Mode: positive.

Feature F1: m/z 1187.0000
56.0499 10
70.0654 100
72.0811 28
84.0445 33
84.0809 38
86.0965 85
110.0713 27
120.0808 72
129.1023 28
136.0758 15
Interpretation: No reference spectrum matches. No formula scored well. By mass alone: 136.0758 C8H10NO+, 129.1023 C6H13N2O+, 120.0808 C8H10N+, 110.0713 C5H8N3+, 86.0965 C5H12N+, 84.0809 C5H10N+, 84.0445 C4H6NO+, 72.0811 C4H10N+, 70.0654 C4H8N+, 56.0499 C3H6N+. Eluted at 270 s.

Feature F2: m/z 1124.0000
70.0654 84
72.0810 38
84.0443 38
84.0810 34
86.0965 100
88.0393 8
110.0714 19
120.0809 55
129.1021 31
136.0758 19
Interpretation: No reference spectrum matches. No formula scored well. By mass alone: 136.0758 C8H10NO+, 129.1021 C6H13N2O+, 120.0809 C8H10N+, 110.0714 C5H8N3+, 88.0393 C3H6NO2+, 86.0965 C5H12N+, 84.0810 C5H10N+, 84.0443 C4H6NO+, 72.0810 C4H10N+, 70.0654 C4H8N+. Eluted at 292 s.

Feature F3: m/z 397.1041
55.9093 6
60.0815 9
69.0702 7 C5H9+
85.0286 100 C4H5O2+
119.0857 13 C9H11+
251.2346 7
Interpretation: Ion formula probably C20H22KO6+. This ion alone may not settle the call. (p = 0.60). Eluted at 350 s.

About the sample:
Sample origin: Mus musculus
Acquired on: Q Exactive
Preparation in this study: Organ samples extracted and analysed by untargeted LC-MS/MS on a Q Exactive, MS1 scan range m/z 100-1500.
Sample: material: lung; sex: female
Title: ABX 3D Mouse Plates 22-28
Tags: 3DMouse
MassIVE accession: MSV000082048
